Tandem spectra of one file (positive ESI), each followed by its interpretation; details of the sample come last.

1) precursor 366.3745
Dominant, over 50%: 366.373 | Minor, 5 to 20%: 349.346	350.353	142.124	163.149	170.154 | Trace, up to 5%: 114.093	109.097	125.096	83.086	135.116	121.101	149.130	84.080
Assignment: Probably FA 24:1 amide, C24H47NO, as [M+H]+. Observed at 732 s.

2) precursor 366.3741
Dominant, over 50%: 366.374 [C24H48NO+ precursor] | Minor, 5 to 20%: 349.350 | Trace, up to 5%: 350.351	83.085 [C6H11+]	142.121 [C8H16NO+]	212.200 [C13H26NO+]	331.333 [C24H43+]	135.115 [C10H15+]	97.101 [C7H13+]	85.101 [C6H13+]	114.092 [C6H12NO+]	121.100 [C9H13+]	93.070 [C7H9+]	268.258
Assignment: Best ion formula, uncertain: C24H48NO+. Class: Fatty Acyls. (p = 0.88). Observed at 733 s.

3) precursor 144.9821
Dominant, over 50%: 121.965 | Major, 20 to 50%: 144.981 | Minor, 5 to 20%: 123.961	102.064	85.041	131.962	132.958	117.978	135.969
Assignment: Best ion formula, uncertain: C5H2N2NaS+. This scan alone may not settle the call. Much of the strong signal is not assigned to this ion. Observed at 733 s.

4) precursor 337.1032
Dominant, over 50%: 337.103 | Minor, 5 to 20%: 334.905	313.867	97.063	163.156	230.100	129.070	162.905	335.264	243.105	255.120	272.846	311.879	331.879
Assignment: Best ion formula, uncertain: C18H18NaO5+. This scan alone may not settle the call. Observed at 734 s.

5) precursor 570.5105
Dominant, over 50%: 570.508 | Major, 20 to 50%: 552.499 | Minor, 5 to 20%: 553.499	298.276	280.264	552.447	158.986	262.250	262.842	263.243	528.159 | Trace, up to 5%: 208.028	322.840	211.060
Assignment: Best ion formula, uncertain: C34H68NO5+. Observed at 735 s.

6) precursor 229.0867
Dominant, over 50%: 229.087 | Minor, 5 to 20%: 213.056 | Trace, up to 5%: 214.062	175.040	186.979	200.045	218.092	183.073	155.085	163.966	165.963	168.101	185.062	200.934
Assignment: The ion is C14H13O3+. Observed at 737 s.

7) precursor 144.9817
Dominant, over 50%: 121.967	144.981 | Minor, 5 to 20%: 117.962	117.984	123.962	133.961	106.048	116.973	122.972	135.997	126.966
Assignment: Best ion formula, uncertain: C2H7ClO3P+. This scan alone may not settle the call. Much of the strong signal is not assigned to this ion. Observed at 740 s.

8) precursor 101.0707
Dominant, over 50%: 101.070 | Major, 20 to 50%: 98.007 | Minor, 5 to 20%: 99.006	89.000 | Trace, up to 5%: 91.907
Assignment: Best ion formula, uncertain: C4H9N2O+. This scan alone may not settle the call. Observed at 742 s.

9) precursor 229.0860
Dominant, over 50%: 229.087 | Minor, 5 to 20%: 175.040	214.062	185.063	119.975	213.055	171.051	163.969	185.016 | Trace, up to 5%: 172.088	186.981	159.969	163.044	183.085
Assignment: The ion is C14H13O3+. Observed at 742 s.

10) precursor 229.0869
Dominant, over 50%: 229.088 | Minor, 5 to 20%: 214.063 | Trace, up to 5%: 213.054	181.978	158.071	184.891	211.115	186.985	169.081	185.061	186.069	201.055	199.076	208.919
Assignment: Best ion formula, uncertain: C14H13O3+. Observed at 746 s.

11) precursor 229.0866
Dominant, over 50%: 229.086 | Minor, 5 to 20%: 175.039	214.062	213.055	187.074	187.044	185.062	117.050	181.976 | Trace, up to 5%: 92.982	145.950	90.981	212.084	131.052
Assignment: The ion is C14H13O3+. Observed at 747 s.

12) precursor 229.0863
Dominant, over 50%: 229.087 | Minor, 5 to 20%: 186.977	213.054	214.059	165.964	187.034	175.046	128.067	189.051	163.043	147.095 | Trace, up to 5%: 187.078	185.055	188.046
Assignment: The ion is C14H13O3+. This scan alone may not settle the call. Observed at 750 s.

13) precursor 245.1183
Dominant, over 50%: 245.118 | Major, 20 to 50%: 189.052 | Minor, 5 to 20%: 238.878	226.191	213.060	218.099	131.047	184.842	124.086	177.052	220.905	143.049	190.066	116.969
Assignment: Best ion formula, uncertain: C15H17O3+. This scan alone may not settle the call. Observed at 750 s.

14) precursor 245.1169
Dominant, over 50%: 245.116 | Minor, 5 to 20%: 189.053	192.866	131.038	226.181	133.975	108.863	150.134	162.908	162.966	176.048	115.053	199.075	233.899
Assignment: Best ion formula, uncertain: C15H17O3+. Observed at 751 s.

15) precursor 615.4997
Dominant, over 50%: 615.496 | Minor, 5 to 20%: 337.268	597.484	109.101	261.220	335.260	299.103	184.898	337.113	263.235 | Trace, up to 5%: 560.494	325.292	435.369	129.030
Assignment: Best ion formula, uncertain: C39H67O5+. Observed at 752 s.

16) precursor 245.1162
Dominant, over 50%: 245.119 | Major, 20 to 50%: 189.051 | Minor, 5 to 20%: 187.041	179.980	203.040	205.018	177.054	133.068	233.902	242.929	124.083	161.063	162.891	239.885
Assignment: Best ion formula, uncertain: C15H17O3+. This scan alone may not settle the call. Observed at 754 s.

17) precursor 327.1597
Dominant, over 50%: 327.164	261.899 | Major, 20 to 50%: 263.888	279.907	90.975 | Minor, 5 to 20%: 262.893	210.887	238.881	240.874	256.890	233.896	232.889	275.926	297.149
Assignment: Neutral losses: CH2O to 297.149. Formula: undetermined. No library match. Observed at 754 s.

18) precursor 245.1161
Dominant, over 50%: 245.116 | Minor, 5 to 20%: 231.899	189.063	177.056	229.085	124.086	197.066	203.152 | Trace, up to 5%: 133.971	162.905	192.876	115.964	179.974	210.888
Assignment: Best ion formula, uncertain: C15H17O3+. This scan alone may not settle the call. Observed at 755 s.

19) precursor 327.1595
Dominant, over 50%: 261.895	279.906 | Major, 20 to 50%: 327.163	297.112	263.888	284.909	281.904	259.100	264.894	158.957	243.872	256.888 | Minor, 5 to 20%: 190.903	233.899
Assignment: Best ion formula, uncertain: C20H23O4+. This scan alone may not settle the call. Much of the strong signal is not assigned to this ion. Observed at 756 s.

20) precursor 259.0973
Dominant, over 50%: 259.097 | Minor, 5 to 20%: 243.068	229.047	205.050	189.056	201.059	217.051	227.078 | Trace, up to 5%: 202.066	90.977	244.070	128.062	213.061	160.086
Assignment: The ion is C15H15O4+. Observed at 758 s.

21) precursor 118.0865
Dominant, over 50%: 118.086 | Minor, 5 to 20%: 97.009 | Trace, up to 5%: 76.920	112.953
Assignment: Best ion formula, uncertain: C5H12NO2+. Observed at 761 s.

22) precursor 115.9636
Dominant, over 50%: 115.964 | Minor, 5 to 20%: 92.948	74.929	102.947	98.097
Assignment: Likely inorganic or metal-containing ion. (p = 0.80). Observed at 766 s.

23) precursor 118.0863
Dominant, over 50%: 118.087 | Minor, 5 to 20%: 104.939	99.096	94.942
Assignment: Best ion formula, uncertain: C5H12NO2+. Observed at 768 s.

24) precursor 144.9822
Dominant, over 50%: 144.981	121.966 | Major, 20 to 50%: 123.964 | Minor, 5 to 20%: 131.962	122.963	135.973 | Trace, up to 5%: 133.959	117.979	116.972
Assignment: Likely inorganic or metal-containing ion. (p = 0.80). Observed at 771 s.

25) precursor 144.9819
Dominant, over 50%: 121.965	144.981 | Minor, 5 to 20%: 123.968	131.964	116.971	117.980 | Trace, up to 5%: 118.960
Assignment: Likely inorganic or metal-containing ion. (p = 0.80). Observed at 773 s.

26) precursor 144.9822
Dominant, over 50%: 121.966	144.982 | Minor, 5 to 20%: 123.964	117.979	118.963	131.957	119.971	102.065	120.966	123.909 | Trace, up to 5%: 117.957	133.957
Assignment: Likely inorganic or metal-containing ion. (p = 0.80). Observed at 774 s.

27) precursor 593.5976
Dominant, over 50%: 310.310 [C20H40NO+]	593.597 [C38H77N2O2+ precursor] | Major, 20 to 50%: 311.313	327.342 | Minor, 5 to 20%: 309.324 [C20H41N2+]	313.270	328.355 [C21H46NO+]	591.496 | Trace, up to 5%: 261.217	314.280
Assignment: Tentatively CCCCCCCCCCCCCCCCCC(=O)NCCNC(=O)CCCCCCCCCCCCCCCCC or a related isomer (C38H76N2O2, [M+H]+). This scan alone may not settle the call. (p = 0.61). Observed at 777 s.
Chance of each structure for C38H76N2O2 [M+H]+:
  CCCCCCCCCCCCCCCCCC(=O)NCCNC(=O)CCCCCCCCCCCCCCCCC: 0.61
  N-(2-aminoethyl)-N-octadecanoyloctadecanamide, CCCCCCCCCCCCCCCCCC(=O)N(CCN)C(=O)CCCCCCCCCCCCCCCCC: 0.04
  none of these: 0.35

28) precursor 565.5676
Dominant, over 50%: 565.569 [C36H73N2O2+ precursor]	282.280 [C18H36NO+]	310.312 [C20H40NO+] | Minor, 5 to 20%: 283.283	311.314	327.339 [C20H43N2O+]	299.306 [C18H39N2O+]	309.330	281.297 [C18H37N2+] | Trace, up to 5%: 300.310
Assignment: [M+H]+ of C36H72N2O2; probably N-[2-(hexadecanoylamino)ethyl]octadecanamide, CCCCCCCCCCCCCCCCCC(=O)NCCNC(=O)CCCCCCCCCCCCCCC or a near isomer. (p = 0.73). Observed at 783 s.
Chance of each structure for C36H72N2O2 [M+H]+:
  N-[2-(hexadecanoylamino)ethyl]octadecanamide, CCCCCCCCCCCCCCCCCC(=O)NCCNC(=O)CCCCCCCCCCCCCCC: 0.73
  none of these: 0.27

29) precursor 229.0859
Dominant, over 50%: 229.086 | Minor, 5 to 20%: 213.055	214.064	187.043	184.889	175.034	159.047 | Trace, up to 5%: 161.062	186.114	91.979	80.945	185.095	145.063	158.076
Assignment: Likely formula C14H12O3 ([M+H]+, ion C14H13O3+). Observed at 785 s.

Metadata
Organism or sample type: Citrus sinensis
Instrument: maXis 4G
Preparation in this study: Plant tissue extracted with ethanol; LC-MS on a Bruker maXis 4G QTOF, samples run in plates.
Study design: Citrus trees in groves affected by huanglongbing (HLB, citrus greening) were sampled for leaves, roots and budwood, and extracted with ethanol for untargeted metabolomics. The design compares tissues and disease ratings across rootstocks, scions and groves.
Material: Budwood
Hlb disease rating: 3.5
Strain: Parson Brown
Health: Sick
Genotype: rootstock: Sour Orange
Dataset: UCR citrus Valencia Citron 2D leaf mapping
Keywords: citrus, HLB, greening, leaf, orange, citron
